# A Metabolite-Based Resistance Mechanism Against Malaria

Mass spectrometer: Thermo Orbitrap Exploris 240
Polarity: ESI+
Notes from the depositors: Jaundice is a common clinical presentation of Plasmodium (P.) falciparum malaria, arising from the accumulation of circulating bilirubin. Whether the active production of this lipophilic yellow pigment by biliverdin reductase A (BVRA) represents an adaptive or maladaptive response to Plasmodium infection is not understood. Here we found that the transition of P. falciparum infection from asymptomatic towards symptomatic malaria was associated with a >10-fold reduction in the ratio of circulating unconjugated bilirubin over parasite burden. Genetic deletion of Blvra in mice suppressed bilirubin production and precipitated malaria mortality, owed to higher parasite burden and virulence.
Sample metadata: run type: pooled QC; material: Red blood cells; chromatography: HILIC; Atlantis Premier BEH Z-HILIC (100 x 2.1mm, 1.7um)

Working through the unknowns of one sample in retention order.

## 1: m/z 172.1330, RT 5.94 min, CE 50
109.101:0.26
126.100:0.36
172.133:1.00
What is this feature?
Ion formula C9H18NO2+; adduct and structure open. This scan alone may not settle the call.

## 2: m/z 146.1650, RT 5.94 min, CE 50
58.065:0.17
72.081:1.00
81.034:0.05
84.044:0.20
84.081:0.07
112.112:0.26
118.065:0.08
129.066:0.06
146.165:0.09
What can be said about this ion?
Likely spermidine, NCCCCNCCCN or a close isomer (C7H19N3, [M+H]+). Class: Organonitrogen compounds.
Candidates for C7H19N3 [M+H]+, with the chance of each: spermidine, NCCCCNCCCN: 0.45; something else: 0.55
Peaks: 146.165: precursor; 72.081: C4H10N+ (C3H10N2 lost); 58.065: C3H8N+ (C4H12N2 lost)

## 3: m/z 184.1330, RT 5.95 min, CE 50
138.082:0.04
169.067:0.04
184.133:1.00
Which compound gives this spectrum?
Ion formula C10H18NO2+; adduct and structure open. This scan alone may not settle the call.

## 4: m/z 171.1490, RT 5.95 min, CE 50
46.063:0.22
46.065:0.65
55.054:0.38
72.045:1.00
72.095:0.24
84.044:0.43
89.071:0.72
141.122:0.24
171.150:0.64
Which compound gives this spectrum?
[M+H]+ of C9H18N2O, probably 3-Cyclohexyl-1,1-dimethylurea, CN(C)C(=O)NC1CCCCC1.
Candidates for C9H18N2O [M+H]+, with the chance of each: 3-Cyclohexyl-1,1-dimethylurea, CN(C)C(=O)NC1CCCCC1: 0.74; N,N,4,4,6-pentamethyl-5,6-dihydro-1,3-oxazin-2-amine, CC1CC(C)(C)N=C(N(C)C)O1: 0.06; something else: 0.20
Peaks: 171.150: precursor; 89.071: C3H9N2O+ (C6H10 lost); 84.044: C4H6NO+ (C5H13N lost); 72.045: C3H6NO+ (C6H13N lost); 55.054: C4H7+ (C5H12N2O lost); 46.065: C2H8N+ (C7H11NO lost)

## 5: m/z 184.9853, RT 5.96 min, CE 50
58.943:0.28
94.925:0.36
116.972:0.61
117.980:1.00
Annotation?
Reads as inorganic or metal-containing ion.

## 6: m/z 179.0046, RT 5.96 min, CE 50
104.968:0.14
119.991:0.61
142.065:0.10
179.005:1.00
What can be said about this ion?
Reads as inorganic or metal-containing ion. This scan alone may not settle the call.

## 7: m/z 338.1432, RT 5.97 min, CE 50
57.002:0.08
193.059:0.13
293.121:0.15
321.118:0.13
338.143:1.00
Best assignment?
Tentative composition C12H21N5NaO5+.

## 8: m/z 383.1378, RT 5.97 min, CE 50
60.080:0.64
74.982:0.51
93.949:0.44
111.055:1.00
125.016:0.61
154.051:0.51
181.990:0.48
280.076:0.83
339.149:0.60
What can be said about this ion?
Tentative composition C16H23N4O5S+. This scan alone may not settle the call.
Peaks: 339.149: C15H23N4O3S+ (CO2 lost); 280.076: C14H16O4S+•; 181.990: C7H4NO3S+; 125.016: C5H5N2S+; 111.055: C5H7N2O+; 60.080: C3H10N+

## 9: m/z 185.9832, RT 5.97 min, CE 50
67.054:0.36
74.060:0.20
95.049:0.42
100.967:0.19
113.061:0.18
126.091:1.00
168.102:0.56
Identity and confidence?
Reads as inorganic or metal-containing ion. This scan alone may not settle the call. The spectrum may be mixed.

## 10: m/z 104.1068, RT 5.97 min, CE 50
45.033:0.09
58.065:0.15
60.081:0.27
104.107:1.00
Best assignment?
Ion formula C5H14NO+; adduct and structure open. Class: Organonitrogen compounds. This scan alone may not settle the call.
Peaks: 104.107: precursor; 60.081: C3H10N+ (C2H4O lost); 58.065: C3H8N+ (C2H6O lost); 45.033: C2H5O+ (C3H9N lost)

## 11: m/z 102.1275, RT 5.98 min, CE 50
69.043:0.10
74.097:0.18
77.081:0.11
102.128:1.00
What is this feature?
Likely formula C6H15N ([M+H]+, ion C6H16N+).

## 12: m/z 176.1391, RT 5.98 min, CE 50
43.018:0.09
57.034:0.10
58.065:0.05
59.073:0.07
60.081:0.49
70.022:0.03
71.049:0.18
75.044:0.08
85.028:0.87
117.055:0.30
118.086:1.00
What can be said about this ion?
Tentative composition C7H18N3O2+.
Candidates for C7H18N3O2 [M]+, with the chance of each: C[N+](C)(C)CC(O)CC(=O)NN (in silico): 0.14; something else: 0.86
Peaks: 118.086: C5H12NO2+ (C2H6N2 lost); 85.028: C4H5O2+ (C3H13N3 lost); 75.044: C3H7O2+ (C4H11N3 lost); 71.049: C4H7O+ (C3H11N3O lost); 60.081: C3H10N+ (C4H8N2O2 lost); 58.065: C3H8N+ (C4H10N2O2 lost); 57.034: C3H5O+ (C4H13N3O lost); 43.018: C2H3O+ (C5H15N3O lost)

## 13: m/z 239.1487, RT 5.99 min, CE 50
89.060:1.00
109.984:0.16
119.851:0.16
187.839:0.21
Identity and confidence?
[M+H]+ of C10H22O6; best candidate, uncertain: pentaethylene glycol, OCCOCCOCCOCCOCCO.
Candidates for C10H22O6 [M+H]+, with the chance of each: pentaethylene glycol, OCCOCCOCCOCCOCCO: 0.52; something else: 0.48
Peaks: 89.060: C4H9O2+ (C6H14O4 lost)

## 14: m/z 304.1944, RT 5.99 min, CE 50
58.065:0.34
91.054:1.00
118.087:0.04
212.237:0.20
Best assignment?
Tentative composition C14H27N2O5+. What was isolated is the M+1 isotope of that ion. The spectrum may be mixed.

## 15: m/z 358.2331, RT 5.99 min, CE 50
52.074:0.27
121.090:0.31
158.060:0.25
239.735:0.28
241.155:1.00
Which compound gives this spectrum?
Tentative composition C17H32N3O5+.
Peaks: 241.155: C12H21N2O3+ (C5H11NO2 lost); 158.060: C10H8NO+

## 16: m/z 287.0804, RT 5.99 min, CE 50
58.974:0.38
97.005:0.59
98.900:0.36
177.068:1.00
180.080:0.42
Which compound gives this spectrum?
[M+H]+ of C9H20O6P2; best candidate, uncertain: CCC1(COP(C)(=O)OC)COP(C)(=O)OC1. This scan alone may not settle the call.
Candidates for C9H20O6P2 [M+H]+, with the chance of each: CCC1(COP(C)(=O)OC)COP(C)(=O)OC1: 0.66; something else: 0.34
Peaks: 177.068: C7H14O3P+ (C2H7O3P lost); 97.005: CH6O3P+ (C8H15O3P lost)

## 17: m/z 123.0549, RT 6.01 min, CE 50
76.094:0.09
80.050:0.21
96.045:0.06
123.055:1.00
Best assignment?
Likely formula C6H6N2O ([M+H]+, ion C6H7N2O+).
Candidates for C6H6N2O [M+H]+, with the chance of each: Nicotinamide, NC(=O)c1cccnc1: 0.49; Isonicotinamide, NC(=O)c1ccncc1: 0.15; something else: 0.36
Peaks: 123.055: precursor; 96.045: C5H6NO+ (HCN lost); 80.050: C5H6N+ (HNCO lost)

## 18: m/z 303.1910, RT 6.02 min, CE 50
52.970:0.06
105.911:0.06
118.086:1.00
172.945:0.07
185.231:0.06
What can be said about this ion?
Tentative composition C14H27N2O5+.
Peaks: 118.086: C5H12NO2+ (C9H15NO3 lost)

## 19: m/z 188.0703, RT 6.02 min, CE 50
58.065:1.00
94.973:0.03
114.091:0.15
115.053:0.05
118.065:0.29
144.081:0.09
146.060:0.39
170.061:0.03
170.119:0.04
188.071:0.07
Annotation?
Ion formula C11H10NO2+; adduct and structure open. The spectrum may be mixed.
